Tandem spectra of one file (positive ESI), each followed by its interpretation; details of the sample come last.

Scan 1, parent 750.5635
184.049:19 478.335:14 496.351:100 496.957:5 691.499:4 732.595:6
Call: Tentative composition C40H81NO9P+. A better scan would help confirm this. tR 1908 s.

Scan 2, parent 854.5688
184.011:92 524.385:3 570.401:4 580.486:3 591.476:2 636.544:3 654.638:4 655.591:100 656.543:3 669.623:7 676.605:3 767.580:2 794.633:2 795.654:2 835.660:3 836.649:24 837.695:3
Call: Tentative composition C50H81NO8P+. A better scan would help confirm this. Much of the strong signal is not assigned to this ion. tR 1911 s.

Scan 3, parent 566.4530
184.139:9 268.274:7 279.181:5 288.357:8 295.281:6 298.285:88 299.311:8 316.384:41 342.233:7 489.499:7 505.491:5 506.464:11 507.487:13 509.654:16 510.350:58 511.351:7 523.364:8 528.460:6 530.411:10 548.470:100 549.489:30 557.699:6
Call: Tentative composition C30H65NO6P+. A better scan would help confirm this. tR 1929 s.

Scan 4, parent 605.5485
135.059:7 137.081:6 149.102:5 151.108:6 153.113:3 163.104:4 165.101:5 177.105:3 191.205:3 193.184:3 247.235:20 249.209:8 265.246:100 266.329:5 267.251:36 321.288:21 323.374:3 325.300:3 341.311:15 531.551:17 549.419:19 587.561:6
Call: Composition C39H73O4+; not identified further. A better scan would help confirm this. Much of the strong signal is not assigned to this ion. tR 1933 s.

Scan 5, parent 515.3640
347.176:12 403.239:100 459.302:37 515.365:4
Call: Tentatively Irgafos 38, CCOP(Oc1c(C)cc(C(C)(C)C)cc1C(C)(C)C)Oc1c(C)cc(C(C)(C)C)cc1C(C)(C)C or a related isomer (C32H51O3P, [M+H]+). Likely class: Benzene and substituted derivatives. tR 1943 s.
Assigned peaks: m/z 347.176 C20H28O3P+; m/z 403.239 C24H36O3P+; m/z 459.302 C28H44O3P+ (C4H8 lost); m/z 515.365 precursor
Candidates for C32H51O3P [M+H]+, with the chance of each: Irgafos 38, CCOP(Oc1c(C)cc(C(C)(C)C)cc1C(C)(C)C)Oc1c(C)cc(C(C)(C)C)cc1C(C)(C)C: 0.21; CCCCOP(Oc1ccc(C(C)(C)C)cc1C(C)(C)C)Oc1ccc(C(C)(C)C)cc1C(C)(C)C (in silico): 0.07; tert-butyl bis(2,4-ditert-butylphenyl) phosphite, CC(C)(C)OP(Oc1ccc(C(C)(C)C)cc1C(C)(C)C)Oc1ccc(C(C)(C)C)cc1C(C)(C)C: 0.07; something else: 0.65

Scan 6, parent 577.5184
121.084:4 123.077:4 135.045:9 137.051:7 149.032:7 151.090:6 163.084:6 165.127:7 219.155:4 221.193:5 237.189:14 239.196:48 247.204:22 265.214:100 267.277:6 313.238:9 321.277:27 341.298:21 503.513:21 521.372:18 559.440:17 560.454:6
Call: Tentative composition C37H69O4+. Much of the strong signal is not assigned to this ion. tR 1945 s.

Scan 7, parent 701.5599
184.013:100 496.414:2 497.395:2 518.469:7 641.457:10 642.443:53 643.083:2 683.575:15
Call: C39H78N2O6P+; most likely C39H77N2O6P as [M+H]+. No structure assigned. A better scan would help confirm this. tR 1946 s.
Assigned peaks: m/z 518.469 C30H65NO3P+

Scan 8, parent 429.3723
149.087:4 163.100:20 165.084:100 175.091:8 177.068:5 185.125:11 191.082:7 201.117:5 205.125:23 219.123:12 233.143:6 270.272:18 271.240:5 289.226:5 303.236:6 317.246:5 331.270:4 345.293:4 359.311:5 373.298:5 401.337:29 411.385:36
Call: Tentative composition C29H49O2+. Much of the strong signal is not assigned to this ion. tR 1949 s.

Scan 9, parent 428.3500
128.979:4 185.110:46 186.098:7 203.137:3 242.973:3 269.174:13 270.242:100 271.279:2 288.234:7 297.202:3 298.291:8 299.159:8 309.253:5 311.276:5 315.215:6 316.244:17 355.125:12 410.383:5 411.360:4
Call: Tentative composition C28H46NO2+. A better scan would help confirm this. tR 1956 s.
Assigned peaks: m/z 270.242 C16H32NO2+

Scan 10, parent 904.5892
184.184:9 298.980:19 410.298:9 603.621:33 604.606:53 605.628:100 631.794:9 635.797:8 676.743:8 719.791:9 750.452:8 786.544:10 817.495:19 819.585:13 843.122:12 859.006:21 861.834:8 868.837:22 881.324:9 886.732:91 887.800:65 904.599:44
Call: Tentative composition C47H87NO13P+. tR 1959 s.

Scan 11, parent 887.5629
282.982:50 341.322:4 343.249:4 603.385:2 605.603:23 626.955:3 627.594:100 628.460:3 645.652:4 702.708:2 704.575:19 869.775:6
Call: C45H85NaO13P+; most likely C45H85O13P as [M+Na]+. No structure assigned. Likely class: Glycerophospholipids. A better scan would help confirm this. tR 1966 s.
Assigned peaks: m/z 282.982 C5H9NaO10P+; m/z 605.603 C44H77+

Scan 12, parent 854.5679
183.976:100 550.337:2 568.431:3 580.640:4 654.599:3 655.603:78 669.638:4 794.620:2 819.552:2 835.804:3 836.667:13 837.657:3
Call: Tentative composition C50H81NO8P+. A better scan would help confirm this. tR 1971 s.

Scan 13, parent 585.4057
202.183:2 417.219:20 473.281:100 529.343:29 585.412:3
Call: Tentative composition C36H58O4P+. Likely class: Benzene and substituted derivatives. tR 1972 s.
Assigned peaks: m/z 417.219 C24H34O4P+; m/z 473.281 C28H42O4P+; m/z 529.343 C32H50O4P+ (C4H8 lost); m/z 585.412 precursor

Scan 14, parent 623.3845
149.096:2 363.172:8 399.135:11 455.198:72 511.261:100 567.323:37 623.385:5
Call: Ranked ion formulas (unconfirmed): C38H56O5P+ 0.37. Losses from the precursor: C4H8 to 567.323. tR 1977 s.

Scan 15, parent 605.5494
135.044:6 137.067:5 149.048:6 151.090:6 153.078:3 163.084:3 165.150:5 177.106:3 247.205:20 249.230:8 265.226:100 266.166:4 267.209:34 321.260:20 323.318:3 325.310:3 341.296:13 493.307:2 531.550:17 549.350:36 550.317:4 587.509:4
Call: Composition C39H73O4+; not identified further. A better scan would help confirm this. tR 1994 s.

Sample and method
Source: Homo sapiens
Instrument: LTQ Orbitrap Velos
Preparation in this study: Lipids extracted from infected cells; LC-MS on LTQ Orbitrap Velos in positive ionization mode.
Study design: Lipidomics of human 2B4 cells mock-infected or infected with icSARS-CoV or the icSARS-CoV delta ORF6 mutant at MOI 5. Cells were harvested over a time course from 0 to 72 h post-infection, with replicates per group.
Run details: dose: MOI 5; time: 12 h post-infection; strain: 2B4; method: lipidomics, positive ionization, LTQ Orbitrap Velos; material: cells; treatment: mock infection
Project: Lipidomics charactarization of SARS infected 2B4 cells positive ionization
Tags: proteomics
MassIVE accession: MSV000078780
